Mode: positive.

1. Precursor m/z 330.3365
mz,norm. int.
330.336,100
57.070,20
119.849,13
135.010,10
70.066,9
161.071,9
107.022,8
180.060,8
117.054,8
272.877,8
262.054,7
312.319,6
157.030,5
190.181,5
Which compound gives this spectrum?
Tentative composition C20H44NO2+. tR 15.8 min.

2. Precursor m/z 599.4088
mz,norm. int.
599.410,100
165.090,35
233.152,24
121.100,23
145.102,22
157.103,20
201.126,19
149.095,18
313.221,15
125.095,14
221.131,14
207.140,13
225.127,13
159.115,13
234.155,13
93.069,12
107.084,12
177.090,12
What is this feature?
Tentative composition C40H55O4+. Class: Prenol lipids. tR 15.8 min.
Peaks:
  93.069 C7H9+
  107.084 C8H11+
  121.100 C9H13+
  125.095 C8H13O+
  149.095 C10H13O+
  159.115 C12H15+
  165.090 C10H13O2+
  177.090 C11H13O2+
  201.126 C14H17O+
  221.131 C17H17+
  225.127 C16H17O+
  233.152 C15H21O2+
  599.410 precursor

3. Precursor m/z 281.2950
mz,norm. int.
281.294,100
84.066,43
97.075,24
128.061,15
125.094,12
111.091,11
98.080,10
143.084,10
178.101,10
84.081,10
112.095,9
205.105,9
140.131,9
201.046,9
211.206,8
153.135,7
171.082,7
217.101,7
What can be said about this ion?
Composition C18H37N2+; not identified further. A better scan would help confirm this. tR 15.9 min.

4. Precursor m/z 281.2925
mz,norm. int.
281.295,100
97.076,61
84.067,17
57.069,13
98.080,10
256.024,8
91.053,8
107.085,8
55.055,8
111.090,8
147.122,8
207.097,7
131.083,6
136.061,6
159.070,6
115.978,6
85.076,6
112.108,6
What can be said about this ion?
Ion C18H37N2+, likely [M+H]+ of C18H36N2; structure open. A better scan would help confirm this. tR 15.9 min.
Peaks:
  55.055 C4H7+
  57.069 C4H9+
  85.076 C4H9N2+
  91.053 C7H7+
  97.076 C5H9N2+
  107.085 C8H11+
  281.295 precursor
Chance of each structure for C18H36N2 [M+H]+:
  2-pentadecyl-4,5-dihydro-1H-imidazole, CCCCCCCCCCCCCCCC1=NCCN1: 0.30
  none of these: 0.70

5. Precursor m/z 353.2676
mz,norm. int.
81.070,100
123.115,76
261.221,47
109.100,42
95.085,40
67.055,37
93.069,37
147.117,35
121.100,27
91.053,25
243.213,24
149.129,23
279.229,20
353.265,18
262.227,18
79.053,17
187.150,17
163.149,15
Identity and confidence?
Composition C21H37O4+; not identified further. tR 16.0 min.

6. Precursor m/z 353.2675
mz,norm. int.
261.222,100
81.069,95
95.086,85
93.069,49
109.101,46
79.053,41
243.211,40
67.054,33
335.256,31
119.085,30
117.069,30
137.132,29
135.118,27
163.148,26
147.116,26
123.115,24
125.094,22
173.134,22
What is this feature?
Likely the lipid MG 18:3 (C21H36O4, [M+H]+). tR 16.0 min.
Peaks:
  67.054 C5H7+
  79.053 C6H7+
  81.069 C6H9+
  93.069 C7H9+
  95.086 C7H11+
  109.101 C8H13+
  117.069 C9H9+
  119.085 C9H11+
  137.132 C10H17+
  147.116 C11H15+
  163.148 C12H19+
  243.211 C18H27+
  261.222 C18H29O+
  335.256 C21H35O3+

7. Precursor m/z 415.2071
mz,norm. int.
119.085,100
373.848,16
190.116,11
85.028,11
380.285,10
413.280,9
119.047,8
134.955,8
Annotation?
Tentative composition C22H32NaO6+. tR 16.1 min.
Peaks:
  85.028 C4H5O2+
  119.047 C6H8NaO+
  119.085 C9H11+

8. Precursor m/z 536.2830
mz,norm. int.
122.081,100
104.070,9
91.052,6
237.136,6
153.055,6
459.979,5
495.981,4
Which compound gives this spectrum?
Small ions: 122.081 C4H12NO3+, 104.070 C4H10NO2+. tR 16.2 min.

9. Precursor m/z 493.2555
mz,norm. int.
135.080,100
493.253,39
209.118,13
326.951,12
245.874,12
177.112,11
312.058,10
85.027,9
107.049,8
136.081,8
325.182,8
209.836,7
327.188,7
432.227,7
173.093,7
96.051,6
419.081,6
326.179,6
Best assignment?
Small ions: 107.049 C7H7O+, 85.027 C4H5O2+. tR 16.4 min.

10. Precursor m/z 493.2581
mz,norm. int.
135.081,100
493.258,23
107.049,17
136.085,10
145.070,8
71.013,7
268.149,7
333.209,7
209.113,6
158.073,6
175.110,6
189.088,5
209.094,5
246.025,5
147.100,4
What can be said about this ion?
Composition C30H37O6+; not identified further. A better scan would help confirm this. tR 16.4 min.

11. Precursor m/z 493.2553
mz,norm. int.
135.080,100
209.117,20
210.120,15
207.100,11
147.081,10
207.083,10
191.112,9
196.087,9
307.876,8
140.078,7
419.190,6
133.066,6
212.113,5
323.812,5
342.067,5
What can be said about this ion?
Ion C30H37O6+, likely [M+H]+ of C30H36O6; structure open. Class: Benzene and substituted derivatives. A better scan would help confirm this. tR 16.4 min.
Peaks:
  135.080 C9H11O+
  147.081 C10H11O+
  207.100 C12H15O3+
  209.117 C12H17O3+
Chance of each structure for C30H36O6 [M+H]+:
  C=C(C)c1ccc(OCC(O)COc2ccc(C(C)(C)c3ccc(OCC(O)CO)cc3)cc2)cc1 (in silico): 0.15
  none of these: 0.85

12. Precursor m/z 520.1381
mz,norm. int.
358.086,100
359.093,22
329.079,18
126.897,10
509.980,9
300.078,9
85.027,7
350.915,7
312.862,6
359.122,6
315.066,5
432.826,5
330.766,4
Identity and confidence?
Neutral losses: C6H10O5 to 358.086. Small ions: 85.027 C4H5O2+. Tentative formulas, best first: C31H22NO7+, score 0.43. tR 16.6 min.

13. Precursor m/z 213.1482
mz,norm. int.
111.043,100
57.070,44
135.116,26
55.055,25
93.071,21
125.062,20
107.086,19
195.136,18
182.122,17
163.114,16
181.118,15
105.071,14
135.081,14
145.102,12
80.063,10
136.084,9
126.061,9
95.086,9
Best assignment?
Composition C12H21O3+; not identified further. A better scan would help confirm this. tR 16.6 min.
Peaks:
  55.055 C4H7+
  57.070 C4H9+
  107.086 C8H11+
  111.043 C6H7O2+
  135.081 C9H11O+
  135.116 C10H15+
Chance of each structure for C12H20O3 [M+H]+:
  Dihydrojasmonic Acid, CCCCCC1C(=O)CCC1CC(=O)O: 0.23
  3-hexan-2-yl-4-(methoxymethyl)-2H-furan-5-one, CCCCC(C)C1=C(COC)C(=O)OC1: 0.03
  none of these: 0.74

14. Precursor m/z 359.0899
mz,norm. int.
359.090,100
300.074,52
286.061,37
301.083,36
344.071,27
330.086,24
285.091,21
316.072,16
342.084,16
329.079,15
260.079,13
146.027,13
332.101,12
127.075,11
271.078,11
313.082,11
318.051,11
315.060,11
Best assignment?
Tentative composition C22H15O5+. A better scan would help confirm this. tR 16.6 min.

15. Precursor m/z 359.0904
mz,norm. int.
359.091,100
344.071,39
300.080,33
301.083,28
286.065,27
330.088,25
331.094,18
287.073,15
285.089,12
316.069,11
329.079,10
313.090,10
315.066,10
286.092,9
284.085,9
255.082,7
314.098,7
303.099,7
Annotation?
Tentative composition C22H15O5+. A better scan would help confirm this. tR 16.7 min.

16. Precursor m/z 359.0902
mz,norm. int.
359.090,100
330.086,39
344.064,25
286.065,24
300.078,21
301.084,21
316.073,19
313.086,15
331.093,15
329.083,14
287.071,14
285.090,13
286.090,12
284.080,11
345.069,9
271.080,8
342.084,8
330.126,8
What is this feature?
Tentative composition C22H15O5+. A better scan would help confirm this. tR 16.7 min.

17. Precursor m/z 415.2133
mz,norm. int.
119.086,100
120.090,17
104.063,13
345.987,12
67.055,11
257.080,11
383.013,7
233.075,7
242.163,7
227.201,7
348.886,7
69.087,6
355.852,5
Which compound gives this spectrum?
Small ions: 119.086 C9H11+, 67.055 C5H7+. tR 17.0 min.

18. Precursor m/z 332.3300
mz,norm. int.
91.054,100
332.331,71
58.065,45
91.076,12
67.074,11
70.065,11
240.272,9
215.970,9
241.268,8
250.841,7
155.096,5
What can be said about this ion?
Tentatively Benzyl-dimethyl-tetradecylammonium, CCCCCCCCCCCCCC[N+](C)(C)Cc1ccccc1 or a related isomer (C23H42N, [M]+). Class: Benzene and substituted derivatives. A better scan would help confirm this. tR 17.0 min.
Peaks:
  58.065 C3H8N+
  70.065 C4H8N+
  91.054 C7H7+
  332.331 precursor
Chance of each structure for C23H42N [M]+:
  Benzyl-dimethyl-tetradecylammonium, CCCCCCCCCCCCCC[N+](C)(C)Cc1ccccc1: 0.27
  none of these: 0.73

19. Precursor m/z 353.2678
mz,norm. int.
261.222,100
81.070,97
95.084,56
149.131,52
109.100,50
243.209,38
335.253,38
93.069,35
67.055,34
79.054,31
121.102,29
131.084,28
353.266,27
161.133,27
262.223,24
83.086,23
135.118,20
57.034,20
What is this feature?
Composition C21H37O4+; not identified further. Class: Fatty Acyls. tR 17.8 min.
Peaks:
  57.034 C3H5O+
  67.055 C5H7+
  79.054 C6H7+
  81.070 C6H9+
  93.069 C7H9+
  95.084 C7H11+
  109.100 C8H13+
  121.102 C9H13+
  131.084 C10H11+
  149.131 C11H17+
  161.133 C12H17+
  243.209 C18H27+
  353.266 precursor

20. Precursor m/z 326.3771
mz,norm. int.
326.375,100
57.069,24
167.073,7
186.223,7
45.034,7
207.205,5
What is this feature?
Composition C22H48N+; not identified further. tR 17.9 min.

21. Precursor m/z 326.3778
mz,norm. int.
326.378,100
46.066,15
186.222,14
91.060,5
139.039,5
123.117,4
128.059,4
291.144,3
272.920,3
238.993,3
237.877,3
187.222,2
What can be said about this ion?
Tentatively Didecyl-dimethylammonium, CCCCCCCCCC[N+](C)(C)CCCCCCCCCC or a related isomer (C22H48N, [M]+). tR 17.9 min.

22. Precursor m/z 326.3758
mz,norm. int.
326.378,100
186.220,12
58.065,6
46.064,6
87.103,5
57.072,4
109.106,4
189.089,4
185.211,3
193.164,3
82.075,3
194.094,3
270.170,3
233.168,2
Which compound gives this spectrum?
Tentative composition C22H48N+. tR 17.9 min.

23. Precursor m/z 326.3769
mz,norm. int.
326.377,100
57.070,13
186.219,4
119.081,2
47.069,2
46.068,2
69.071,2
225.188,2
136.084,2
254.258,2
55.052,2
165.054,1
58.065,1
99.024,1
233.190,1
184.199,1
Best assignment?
Composition C22H48N+; not identified further. tR 17.9 min.

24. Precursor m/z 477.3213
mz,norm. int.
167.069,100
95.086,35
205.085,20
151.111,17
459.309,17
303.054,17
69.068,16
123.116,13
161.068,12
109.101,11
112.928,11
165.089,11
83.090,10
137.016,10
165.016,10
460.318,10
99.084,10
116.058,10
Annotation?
Tentative composition C28H45O6+. tR 18.1 min.
Peaks:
  95.086 C7H11+
  109.101 C8H13+
  123.116 C9H15+
  151.111 C10H15O+
  167.069 C9H11O3+
  205.085 C12H13O3+
  459.309 C28H43O5+
  460.318 C28H44O5+•

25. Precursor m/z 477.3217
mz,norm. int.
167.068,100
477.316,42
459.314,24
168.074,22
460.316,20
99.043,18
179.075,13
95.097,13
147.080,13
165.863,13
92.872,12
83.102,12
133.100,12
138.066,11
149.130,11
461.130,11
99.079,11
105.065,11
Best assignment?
Tentative composition C28H45O6+. A better scan would help confirm this. Some main peaks are unassigned, so the spectrum may be mixed. tR 18.1 min.

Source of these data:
Sample origin: Nepenthes x ventrata
Acquired on: Bruker Daltonics maXis series
Treatment: untreated (no prey)
Method: concentrated injection, positive mode
Extract: polar (methanol buffer)
Material: leaf blade
Time: 72 h
Project: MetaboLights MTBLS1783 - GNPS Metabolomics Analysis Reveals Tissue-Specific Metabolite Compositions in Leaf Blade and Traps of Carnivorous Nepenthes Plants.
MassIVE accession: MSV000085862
